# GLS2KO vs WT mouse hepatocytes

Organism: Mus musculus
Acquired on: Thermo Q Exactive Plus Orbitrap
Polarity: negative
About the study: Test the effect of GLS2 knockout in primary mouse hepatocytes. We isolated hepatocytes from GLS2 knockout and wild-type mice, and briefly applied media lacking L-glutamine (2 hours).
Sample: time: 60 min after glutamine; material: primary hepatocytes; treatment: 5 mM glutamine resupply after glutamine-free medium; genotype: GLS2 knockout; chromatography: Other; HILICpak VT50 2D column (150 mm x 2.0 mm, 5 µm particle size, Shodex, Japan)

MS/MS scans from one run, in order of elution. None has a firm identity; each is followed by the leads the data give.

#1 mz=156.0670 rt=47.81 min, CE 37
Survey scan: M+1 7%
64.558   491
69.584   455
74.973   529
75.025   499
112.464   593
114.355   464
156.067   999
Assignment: The ion is C7H10NO3-. Another ion of the same compound would help confirm this. Much of the strong signal is not assigned to this ion.

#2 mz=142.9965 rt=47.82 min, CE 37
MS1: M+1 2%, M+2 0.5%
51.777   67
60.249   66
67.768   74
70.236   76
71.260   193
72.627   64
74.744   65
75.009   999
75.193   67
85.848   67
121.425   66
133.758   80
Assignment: Tentative composition C3H4NaO5-. Another ion of the same compound would help confirm this. Estimated probability 0.81.
Fragment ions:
m/z 75.009 C2H3O3- loss of CHNaO2

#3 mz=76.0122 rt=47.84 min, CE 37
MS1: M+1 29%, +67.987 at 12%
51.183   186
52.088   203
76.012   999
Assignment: The ion is C2H3O3-. The selected precursor is its M+1 isotope peak.

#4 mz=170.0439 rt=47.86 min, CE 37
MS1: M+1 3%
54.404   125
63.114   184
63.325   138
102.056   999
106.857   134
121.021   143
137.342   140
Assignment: Tentative composition C5H9NNaO4-. Another ion of the same compound would help confirm this. Estimated probability 0.83.
Fragment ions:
m/z 102.056 C4H8NO2- loss of CHNaO2

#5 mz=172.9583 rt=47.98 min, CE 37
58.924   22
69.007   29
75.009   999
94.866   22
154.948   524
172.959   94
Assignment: Losses from the precursor: H2O to 154.948. The spectrum may be mixed.

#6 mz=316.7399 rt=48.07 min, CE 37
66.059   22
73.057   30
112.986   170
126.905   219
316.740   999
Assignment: Likely inorganic or metal-containing ion. Estimated probability 0.65.

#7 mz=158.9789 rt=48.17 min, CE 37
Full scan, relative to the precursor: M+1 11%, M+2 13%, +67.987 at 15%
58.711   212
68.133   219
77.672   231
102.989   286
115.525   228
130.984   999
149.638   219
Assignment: Reads as magnesium adduct ion (MgC3H3O6-). Estimated probability 0.86.

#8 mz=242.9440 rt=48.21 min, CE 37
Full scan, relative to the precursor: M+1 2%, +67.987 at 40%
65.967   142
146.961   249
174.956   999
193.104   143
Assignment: Likely inorganic or metal-containing ion. Estimated probability 0.65.

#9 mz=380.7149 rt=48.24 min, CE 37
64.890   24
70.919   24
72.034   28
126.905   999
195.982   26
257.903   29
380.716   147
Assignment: Likely inorganic or metal-containing ion. Estimated probability 0.65.

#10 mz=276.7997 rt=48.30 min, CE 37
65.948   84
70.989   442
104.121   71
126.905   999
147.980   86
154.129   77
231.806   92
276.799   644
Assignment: Likely inorganic or metal-containing ion. Estimated probability 0.65.

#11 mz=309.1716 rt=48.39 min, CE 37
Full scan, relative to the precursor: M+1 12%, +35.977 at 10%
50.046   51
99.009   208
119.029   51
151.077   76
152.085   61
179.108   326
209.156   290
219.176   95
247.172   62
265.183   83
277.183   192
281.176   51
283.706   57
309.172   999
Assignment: C17H25O5-; most likely C17H26O5 as [M-H]-. No structure assigned. Estimated probability 0.82.
Fragment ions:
m/z 99.009 C4H3O3-
m/z 151.077 C9H11O2- loss of C8H14O3
m/z 152.085 C9H12O2-•
m/z 179.108 C11H15O2- loss of C6H10O3
m/z 209.156 C13H21O2- loss of C4H4O3
m/z 219.176 C15H23O- loss of C2H2O4
m/z 247.172 C16H23O2- loss of CH2O3
m/z 265.183 C16H25O3- loss of CO2
m/z 281.176 C16H25O4- loss of CO
m/z 309.172 C17H25O5- precursor
Chance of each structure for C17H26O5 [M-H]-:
CCCCC12CCC3C(C)CCC4CC(=O)OC(O1)C43OO2 (0.06)
CC(C)CC12CCC3C(C)CCC4CC(=O)OC(O1)C43OO2 (0.04)
something else (0.90)

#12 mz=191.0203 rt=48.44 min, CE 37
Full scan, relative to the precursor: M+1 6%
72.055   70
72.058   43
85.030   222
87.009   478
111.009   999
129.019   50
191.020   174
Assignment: Likely Citric acid, O=C(O)CC(O)(CC(=O)O)C(=O)O or a close isomer (C6H8O7, [M-H]-). Estimated probability 0.83.
Fragment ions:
m/z 85.030 C4H5O2- loss of C2H2O5
m/z 87.009 C3H3O3- loss of C3H4O4
m/z 111.009 C5H3O3- loss of CH4O4
m/z 129.019 C5H5O4- loss of CH2O3
m/z 191.020 C6H7O7- precursor
Chance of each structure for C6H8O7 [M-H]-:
Citric acid, O=C(O)CC(O)(CC(=O)O)C(=O)O (0.47)
something else (0.53)

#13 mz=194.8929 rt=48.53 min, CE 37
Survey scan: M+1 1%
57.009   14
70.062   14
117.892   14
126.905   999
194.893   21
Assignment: Likely inorganic or metal-containing ion. Estimated probability 0.65.

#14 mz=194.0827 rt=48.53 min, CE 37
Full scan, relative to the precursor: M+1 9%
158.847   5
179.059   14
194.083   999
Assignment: Tentative composition C10H12NO3-. A better scan would help confirm this. Estimated probability 0.75.
Fragment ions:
m/z 179.059 C9H9NO3-•
m/z 194.083 C10H12NO3- precursor

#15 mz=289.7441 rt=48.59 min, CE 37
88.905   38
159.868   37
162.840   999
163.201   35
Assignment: Likely inorganic or metal-containing ion. Estimated probability 0.65.

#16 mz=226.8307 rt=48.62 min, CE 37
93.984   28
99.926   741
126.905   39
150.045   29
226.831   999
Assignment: Likely inorganic or metal-containing ion. Estimated probability 0.65.

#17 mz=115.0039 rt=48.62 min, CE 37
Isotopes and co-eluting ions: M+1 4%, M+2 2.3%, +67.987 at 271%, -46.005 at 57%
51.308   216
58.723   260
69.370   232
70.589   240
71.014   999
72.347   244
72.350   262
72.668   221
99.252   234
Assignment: The ion is C4H3O4-. A better scan would help confirm this. Much of the strong signal is not assigned to this ion.

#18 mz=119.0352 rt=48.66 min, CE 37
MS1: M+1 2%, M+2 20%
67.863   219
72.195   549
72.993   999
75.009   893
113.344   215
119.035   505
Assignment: The ion is C4H7O4-. Estimated probability 1.00.
Fragment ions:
m/z 72.993 C2HO3- loss of C2H6O
m/z 75.009 C2H3O3- loss of C2H4O
m/z 119.035 C4H7O4- precursor

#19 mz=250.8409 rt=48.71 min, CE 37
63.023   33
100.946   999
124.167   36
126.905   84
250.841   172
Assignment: Likely inorganic or metal-containing ion. Estimated probability 0.65.

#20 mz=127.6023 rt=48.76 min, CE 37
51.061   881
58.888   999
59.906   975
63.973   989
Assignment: Likely inorganic or metal-containing ion. Estimated probability 0.65. The spectrum may be mixed.

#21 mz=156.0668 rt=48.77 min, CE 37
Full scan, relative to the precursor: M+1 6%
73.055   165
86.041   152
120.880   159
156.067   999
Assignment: Tentative composition C7H10NO3-.

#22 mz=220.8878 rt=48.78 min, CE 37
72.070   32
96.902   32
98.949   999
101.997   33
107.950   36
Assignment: Likely inorganic or metal-containing ion. Estimated probability 0.65.

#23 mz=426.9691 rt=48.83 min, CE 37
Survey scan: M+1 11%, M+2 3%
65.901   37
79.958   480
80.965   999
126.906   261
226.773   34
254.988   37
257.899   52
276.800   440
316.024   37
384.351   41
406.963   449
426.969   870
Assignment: Likely inorganic or metal-containing ion. Estimated probability 0.80.

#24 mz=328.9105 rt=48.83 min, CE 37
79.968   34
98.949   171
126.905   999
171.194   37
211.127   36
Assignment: Likely inorganic or metal-containing ion. Estimated probability 0.65.

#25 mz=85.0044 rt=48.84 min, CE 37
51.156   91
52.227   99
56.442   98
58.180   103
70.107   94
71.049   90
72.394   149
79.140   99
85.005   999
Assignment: The ion is C2HN2O2-. A better scan would help confirm this.

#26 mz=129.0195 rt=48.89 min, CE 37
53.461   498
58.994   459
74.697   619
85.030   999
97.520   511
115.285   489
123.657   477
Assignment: C5H5O4-; most likely C5H6O4 as [M-H]-. No structure assigned. Much of the strong signal is not assigned to this ion. The spectrum may be mixed.

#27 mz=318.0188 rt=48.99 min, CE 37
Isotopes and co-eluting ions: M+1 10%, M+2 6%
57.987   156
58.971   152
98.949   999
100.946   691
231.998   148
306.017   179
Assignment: Likely inorganic or metal-containing ion. Estimated probability 0.65.

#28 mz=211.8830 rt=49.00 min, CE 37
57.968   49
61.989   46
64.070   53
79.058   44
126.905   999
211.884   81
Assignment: Likely inorganic or metal-containing ion. Estimated probability 0.65.

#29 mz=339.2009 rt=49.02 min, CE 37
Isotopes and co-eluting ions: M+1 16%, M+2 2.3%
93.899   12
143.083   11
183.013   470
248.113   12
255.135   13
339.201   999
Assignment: Tentative composition C19H31O3S-. Estimated probability 0.56.
Fragment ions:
m/z 183.013 C8H7O3S- loss of C11H24
m/z 339.201 C19H31O3S- precursor
Chance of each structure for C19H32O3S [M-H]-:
4-tridecan-3-ylbenzenesulfonic acid, CCCCCCCCCCC(CC)c1ccc(S(=O)(=O)O)cc1 (0.15)
something else (0.85)
